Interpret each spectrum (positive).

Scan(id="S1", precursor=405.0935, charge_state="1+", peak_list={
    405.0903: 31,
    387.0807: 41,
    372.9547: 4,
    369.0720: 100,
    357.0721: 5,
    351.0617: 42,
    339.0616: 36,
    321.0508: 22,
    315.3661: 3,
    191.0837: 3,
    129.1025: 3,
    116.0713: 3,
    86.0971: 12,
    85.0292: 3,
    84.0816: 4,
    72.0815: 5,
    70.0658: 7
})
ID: Neutral losses: 2 H2O to 369.0720, 3 H2O to 351.0617. By mass alone: 86.0971 C5H12N+, 72.0815 C4H10N+, 70.0658 C4H8N+. tR 41 s.

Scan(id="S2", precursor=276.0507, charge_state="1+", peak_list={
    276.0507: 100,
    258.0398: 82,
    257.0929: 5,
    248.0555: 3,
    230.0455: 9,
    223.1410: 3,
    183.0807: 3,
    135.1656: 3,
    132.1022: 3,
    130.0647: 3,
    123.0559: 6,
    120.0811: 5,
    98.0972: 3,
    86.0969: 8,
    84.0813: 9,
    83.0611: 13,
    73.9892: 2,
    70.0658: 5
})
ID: Candidate ion formulas, none certain: C13H10NO6+ (45% of fragment height). The first would be C13H9NO6 as [M+H]+. Under C13H10NO6+: main product ions: 258.0398 C13H8NO5+, 230.0455 C12H8NO4+. Neutral losses: H2O to 258.0398, CH2O2 to 230.0455. tR 48 s.

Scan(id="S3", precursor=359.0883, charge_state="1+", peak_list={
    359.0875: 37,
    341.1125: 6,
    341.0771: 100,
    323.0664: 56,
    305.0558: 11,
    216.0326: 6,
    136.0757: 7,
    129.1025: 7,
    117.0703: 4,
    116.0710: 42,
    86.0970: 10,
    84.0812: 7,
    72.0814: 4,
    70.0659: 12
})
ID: Candidate ion formulas, none certain: C17H15N2O7+ (89% of fragment height). The first would be C17H14N2O7 as [M+H]+. Under C17H15N2O7+: fragment formulas: 341.0771 C17H13N2O6+, 323.0664 C17H11N2O5+, 305.0558 C17H9N2O4+, 136.0757 C8H10NO+, 70.0659 C4H8N+. tR 49 s.

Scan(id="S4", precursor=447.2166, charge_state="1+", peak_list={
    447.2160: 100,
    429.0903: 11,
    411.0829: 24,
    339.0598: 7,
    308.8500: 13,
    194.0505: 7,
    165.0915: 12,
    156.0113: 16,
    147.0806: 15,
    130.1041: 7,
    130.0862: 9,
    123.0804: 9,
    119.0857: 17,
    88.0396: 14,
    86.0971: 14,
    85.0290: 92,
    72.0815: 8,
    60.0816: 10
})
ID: By mass alone: 130.0862 C6H12NO2+, 123.0804 C8H11O+, 119.0857 C9H11+, 88.0396 C3H6NO2+, 86.0971 C5H12N+, 85.0290 C4H5O2+, 72.0815 C4H10N+. tR 49 s.

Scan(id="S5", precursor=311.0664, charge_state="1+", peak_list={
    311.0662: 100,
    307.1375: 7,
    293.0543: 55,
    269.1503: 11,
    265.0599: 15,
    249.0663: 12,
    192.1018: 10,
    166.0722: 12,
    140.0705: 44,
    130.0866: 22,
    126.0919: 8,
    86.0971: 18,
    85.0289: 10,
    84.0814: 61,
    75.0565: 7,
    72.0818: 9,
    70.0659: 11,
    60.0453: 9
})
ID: Tentative composition C16H11N2O5+. A better scan would help confirm this. tR 52 s.

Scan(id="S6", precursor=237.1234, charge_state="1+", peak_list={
    237.1243: (25, "C12H17N2O3+ precursor"),
    191.1266: 16,
    175.1225: (34, "C11H15N2+"),
    166.0864: (93, "C9H12NO2+"),
    148.1123: (28, "C10H14N+"),
    142.0504: (8, "C6H8NO3+"),
    137.0706: (6, "C7H9N2O+"),
    130.0867: (10, "C6H12NO2+"),
    120.0812: (100, "C8H10N+"),
    114.0553: (7, "C5H8NO2+"),
    110.0674: 8,
    84.0815: (20, "C5H10N+"),
    70.0659: (11, "C4H8N+")
})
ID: C12H17N2O3+; most likely C12H16N2O3 as [M+H]+. No structure assigned. tR 52 s.
Structure candidates for C12H16N2O3 [M+H]+, most likely first: 0.18 Ala-phe, CC(N)C(=O)NC(Cc1ccccc1)C(=O)O; 0.82 other

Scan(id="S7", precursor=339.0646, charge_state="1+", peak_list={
    339.0649: (100, "C14H15N2O6S+ precursor"),
    321.0542: (39, "C14H13N2O5S+"),
    301.1729: 4,
    293.0613: 4,
    277.9854: 4,
    252.0325: (54, "C11H10NO4S+"),
    243.0766: (4, "C13H11N2O3+"),
    234.0227: (24, "C11H8NO3S+"),
    217.0618: (5, "C11H9N2O3+"),
    208.0065: (10, "C9H6NO3S+"),
    129.1032: 5,
    120.0806: (3, "C8H10N+"),
    116.0710: (5, "C5H10NO2+"),
    88.0398: (6, "C3H6NO2+"),
    86.0973: 5,
    84.0814: (5, "C5H10N+"),
    72.0815: (6, "C4H10N+"),
    70.0659: (5, "C4H8N+")
})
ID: Tentative composition C14H15N2O6S+. tR 56 s.

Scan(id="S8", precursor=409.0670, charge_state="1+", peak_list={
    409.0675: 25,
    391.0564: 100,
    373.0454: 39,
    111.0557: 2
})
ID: Candidate ion formulas, none certain: C20H13N2O8+ (77% of fragment height). The first would be C20H12N2O8 as [M+H]+. Neutral losses: H2O to 391.0564. tR 61 s.

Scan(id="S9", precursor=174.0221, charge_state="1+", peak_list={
    174.0221: (62, "C6H8NO3S+ precursor"),
    158.1010: 4,
    156.1387: 3,
    156.0108: (10, "C6H6NO2S+"),
    146.0602: 8,
    132.0116: (41, "C4H6NO2S+"),
    130.0652: 2,
    128.0710: 3,
    128.0167: (100, "C5H6NOS+"),
    118.0656: 10,
    112.8814: 2,
    86.9908: 2,
    86.0065: (91, "C3H4NS+"),
    84.0812: 3,
    71.0499: 2,
    70.0658: 2,
    58.9959: 3
})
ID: C6H8NO3S+; most likely C6H7NO3S as [M+H]+. No structure assigned. tR 62 s.
Structure candidates for C6H7NO3S [M+H]+, most likely first: 0.21 CC(=O)C1=NC(C(=O)O)CS1 (in silico); 0.07 7-oxo-4-thia-1-azabicyclo[3.2.0]heptane-2-carboxylic acid, O=C(O)C1CSC2CC(=O)N21; 0.72 other

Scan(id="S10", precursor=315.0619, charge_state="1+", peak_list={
    315.0609: (26, "C15H11N2O6+ precursor"),
    308.8503: 10,
    308.8187: 8,
    297.0508: (100, "C15H9N2O5+"),
    279.0399: 32,
    236.0765: 6,
    129.1025: 6,
    86.0972: 13,
    85.0290: (21, "C4H5O2+"),
    84.0813: 21,
    70.0659: 27,
    57.9864: 4,
    53.0196: 4
})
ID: Tentative composition C15H11N2O6+. tR 68 s.

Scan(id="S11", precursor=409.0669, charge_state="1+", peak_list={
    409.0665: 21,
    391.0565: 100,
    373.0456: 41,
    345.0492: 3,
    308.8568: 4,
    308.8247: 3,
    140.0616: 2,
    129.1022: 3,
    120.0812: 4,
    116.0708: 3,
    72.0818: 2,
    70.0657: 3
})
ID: Candidate ion formulas, none certain: C20H13N2O8+ (80% of fragment height). The first would be C20H12N2O8 as [M+H]+. Neutral losses: H2O to 391.0565, 2 H2O to 373.0456. tR 76 s.

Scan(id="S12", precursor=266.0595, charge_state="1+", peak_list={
    266.0597: (95, "C11H12N3O3S+ precursor"),
    249.0976: 3,
    200.0820: (29, "C11H10N3O+"),
    183.0556: (6, "C11H7N2O+"),
    181.0344: 19,
    172.0065: (33, "C6H6NO3S+"),
    157.0069: (7, "C5H5N2O2S+"),
    156.0121: (9, "C6H6NO2S+"),
    124.0395: (27, "C6H6NO2+"),
    121.0846: 16,
    120.0811: (40, "C8H10N+"),
    109.0527: (18, "C6H7NO+•"),
    108.0448: (25, "C6H6NO+"),
    95.0609: (100, "C5H7N2+"),
    86.0969: 7,
    84.0815: 3,
    80.0501: 3,
    70.0294: (4, "C3H4NO+")
})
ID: Tentatively 3-amino-4-hydroxy-N-pyridin-2-ylbenzenesulfonamide, Nc1cc(S(=O)(=O)Nc2ccccn2)ccc1O or a related isomer (C11H11N3O3S, [M+H]+). tR 77 s.
Structure candidates for C11H11N3O3S [M+H]+, most likely first: 0.30 4-amino-3-hydroxy-N-pyridin-2-ylbenzenesulfonamide, Nc1ccc(S(=O)(=O)Nc2ccccn2)cc1O; 0.29 3-amino-4-hydroxy-N-pyridin-2-ylbenzenesulfonamide, Nc1cc(S(=O)(=O)Nc2ccccn2)ccc1O; 0.41 other

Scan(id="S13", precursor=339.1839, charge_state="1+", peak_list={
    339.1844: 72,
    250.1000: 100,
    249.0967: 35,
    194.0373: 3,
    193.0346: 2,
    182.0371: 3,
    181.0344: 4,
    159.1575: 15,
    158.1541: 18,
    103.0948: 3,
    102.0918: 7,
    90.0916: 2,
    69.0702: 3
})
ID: By mass alone: 158.1541 C9H20NO+, 102.0918 C5H12NO+. tR 83 s.

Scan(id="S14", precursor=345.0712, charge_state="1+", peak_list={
    345.0710: (25, "C16H13N2O7+ precursor"),
    327.0611: (100, "C16H11N2O6+"),
    309.0500: (28, "C16H9N2O5+"),
    308.8943: 4,
    291.0401: 11,
    167.0536: 6,
    130.0870: 5,
    86.0973: 5,
    85.0291: (12, "C4H5O2+"),
    84.0814: 9,
    72.0816: 8,
    70.0658: 6
})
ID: Tentative composition C16H13N2O7+. tR 85 s.

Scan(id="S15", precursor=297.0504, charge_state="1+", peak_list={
    297.0507: (100, "C15H9N2O5+ precursor"),
    279.0661: 5,
    279.0400: 49,
    251.0468: 10,
    235.0511: 14,
    223.0512: (6, "C13H7N2O2+"),
    184.8075: 4,
    137.0798: 15,
    136.0763: 13,
    110.0456: 3,
    81.1060: 3
})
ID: Tentative composition C15H9N2O5+. This ion alone may not settle the call. tR 105 s.

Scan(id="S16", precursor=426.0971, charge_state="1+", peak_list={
    423.0601: 2,
    308.8961: 2,
    250.0645: (100, "C11H12N3O2S+"),
    184.0865: (13, "C11H10N3+"),
    157.0074: 4,
    156.0116: (34, "C6H6NO2S+"),
    108.0448: (7, "C6H6NO+"),
    95.0611: (5, "C5H7N2+"),
    92.0501: 3,
    84.0816: 2
})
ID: C17H20N3O8S+; most likely C17H19N3O8S as [M+H]+. No structure assigned. tR 105 s.
Structure candidates for C17H19N3O8S [M+H]+, most likely first: 0.47 Nc1ccc(S(=O)(=O)N(c2ccccn2)C2OC(C(=O)O)C(O)C(O)C2O)cc1; 0.06 O=C(O)C1OC(Nc2ccc(S(=O)(=O)Nc3ccccn3)cc2)C(O)C(O)C1O; 0.47 other

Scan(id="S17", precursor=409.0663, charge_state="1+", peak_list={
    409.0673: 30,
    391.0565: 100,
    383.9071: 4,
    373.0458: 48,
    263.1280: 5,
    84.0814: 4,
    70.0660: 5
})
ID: Candidate ion formulas, none certain: C20H13N2O8+ (75% of fragment height); C17H19ClNaO8+ (76% of fragment height). The first would be C20H12N2O8 as [M+H]+. Neutral losses: H2O to 391.0565, 2 H2O to 373.0458. tR 107 s.

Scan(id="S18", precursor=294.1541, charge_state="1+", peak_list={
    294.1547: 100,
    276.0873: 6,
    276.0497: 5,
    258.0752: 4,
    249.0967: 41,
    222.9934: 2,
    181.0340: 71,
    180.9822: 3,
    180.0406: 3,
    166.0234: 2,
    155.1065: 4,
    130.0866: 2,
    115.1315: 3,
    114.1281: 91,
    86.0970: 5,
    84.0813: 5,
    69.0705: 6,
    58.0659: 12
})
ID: Neutral losses: C2H7N to 249.0967. By mass alone: 114.1281 C7H16N+, 86.0970 C5H12N+, 84.0813 C5H10N+, 69.0705 C5H9+. tR 111 s.

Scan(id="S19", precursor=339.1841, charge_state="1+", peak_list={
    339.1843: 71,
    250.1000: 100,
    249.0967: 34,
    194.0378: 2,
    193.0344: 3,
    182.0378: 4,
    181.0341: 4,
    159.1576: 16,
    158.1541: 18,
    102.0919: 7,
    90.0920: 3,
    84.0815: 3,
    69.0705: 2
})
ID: By mass alone: 158.1541 C9H20NO+, 102.0919 C5H12NO+. tR 114 s.

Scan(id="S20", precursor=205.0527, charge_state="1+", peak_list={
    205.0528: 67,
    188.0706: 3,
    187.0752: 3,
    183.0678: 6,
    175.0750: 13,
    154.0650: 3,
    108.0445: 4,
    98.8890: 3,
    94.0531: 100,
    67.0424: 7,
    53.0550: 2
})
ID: Candidate ion formulas, none certain: C11H10ClN2+ (56% of fragment height). The first would be C11H9ClN2 as [M+H]+. tR 116 s.

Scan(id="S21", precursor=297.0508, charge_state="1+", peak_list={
    297.0510: (100, "C15H9N2O5+ precursor"),
    279.0717: 2,
    279.0402: 45,
    253.0605: (4, "C14H9N2O3+"),
    251.0449: 11,
    235.0508: 11,
    223.0508: (3, "C13H7N2O2+"),
    207.0572: 2,
    195.0556: (3, "C12H7N2O+"),
    129.1026: 2,
    120.9784: 2,
    120.0809: 6,
    110.0715: 3,
    86.0971: 5,
    84.0813: 5,
    82.0262: 2,
    70.0658: 4
})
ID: Tentative composition C15H9N2O5+. This ion alone may not settle the call. tR 120 s.

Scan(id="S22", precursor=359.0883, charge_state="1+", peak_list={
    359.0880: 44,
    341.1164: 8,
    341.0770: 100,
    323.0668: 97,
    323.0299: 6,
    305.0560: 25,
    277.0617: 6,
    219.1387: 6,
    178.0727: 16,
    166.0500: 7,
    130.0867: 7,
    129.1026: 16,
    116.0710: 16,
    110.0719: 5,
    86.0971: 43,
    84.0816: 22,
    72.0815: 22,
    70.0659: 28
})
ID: Candidate ion formulas, none certain: C17H15N2O7+ (78% of fragment height). Neutral losses: 2 H2O to 323.0668. By mass alone: 130.0867 C6H12NO2+, 129.1026 C6H13N2O+, 116.0710 C5H10NO2+, 86.0971 C5H12N+, 84.0816 C5H10N+, 72.0815 C4H10N+, 70.0659 C4H8N+. tR 127 s.

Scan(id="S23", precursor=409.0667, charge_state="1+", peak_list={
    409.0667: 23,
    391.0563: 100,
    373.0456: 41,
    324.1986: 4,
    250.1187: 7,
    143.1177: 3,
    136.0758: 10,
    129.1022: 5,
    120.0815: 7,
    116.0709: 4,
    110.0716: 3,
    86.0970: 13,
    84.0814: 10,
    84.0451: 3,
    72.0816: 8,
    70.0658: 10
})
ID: Neutral losses: H2O to 391.0563, 2 H2O to 373.0456. By mass alone: 136.0758 C8H10NO+, 120.0815 C8H10N+, 86.0970 C5H12N+, 84.0814 C5H10N+, 72.0816 C4H10N+, 70.0658 C4H8N+. tR 130 s.

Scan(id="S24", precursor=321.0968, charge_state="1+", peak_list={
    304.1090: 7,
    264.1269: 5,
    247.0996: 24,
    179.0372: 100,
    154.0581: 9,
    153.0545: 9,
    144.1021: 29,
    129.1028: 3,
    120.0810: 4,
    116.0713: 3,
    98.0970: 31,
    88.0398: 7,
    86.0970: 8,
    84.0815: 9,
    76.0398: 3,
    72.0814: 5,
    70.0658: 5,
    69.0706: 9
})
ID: Tentative composition C16H17O7+. This spectrum alone may not be enough to confirm it. Some main peaks are unassigned, so the spectrum may be mixed. tR 131 s.

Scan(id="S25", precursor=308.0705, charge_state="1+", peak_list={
    308.0699: (100, "C13H14N3O4S+ precursor"),
    249.1130: 14,
    247.0998: 25,
    214.0172: (14, "C8H8NO4S+"),
    198.0224: (43, "C8H8NO3S+"),
    179.0371: 34,
    166.0502: (14, "C8H8NO3+"),
    147.0810: (11, "C10H11O+"),
    134.0602: (20, "C8H8NO+"),
    130.1229: 39,
    130.0654: (24, "C9H8N+"),
    111.0558: (13, "C5H7N2O+"),
    110.0479: (90, "C5H6N2O+•"),
    108.0446: (13, "C6H6NO+"),
    86.0971: 15,
    85.0290: (42, "C4H5O2+"),
    84.0814: (18, "C5H10N+"),
    70.0659: (11, "C4H8N+")
})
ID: Tentative composition C13H14N3O4S+. Likely class: Benzene and substituted derivatives. tR 139 s.
Structure candidates for C13H13N3O4S [M+H]+, most likely first: 0.21 CC(=O)Nc1ccc(S(=O)(=O)NN=Cc2ccco2)cc1; 0.04 N-[4-[(3-hydroxy-2-pyridinyl)sulfamoyl]phenyl]acetamide, CC(=O)Nc1ccc(S(=O)(=O)Nc2ncccc2O)cc1; 0.75 other

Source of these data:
Organism: Homo sapiens
Mass spectrometer: Q Exactive
Method: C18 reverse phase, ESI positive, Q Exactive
Material: feces
Extract: methanol-water (1:1)
Treatment: anti-inflammatory diet
Time: visit T3
Clinical group: rheumatoid arthritis
Study: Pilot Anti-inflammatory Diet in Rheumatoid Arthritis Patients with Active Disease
Keywords: rheumatoid arthritis, diet
Repository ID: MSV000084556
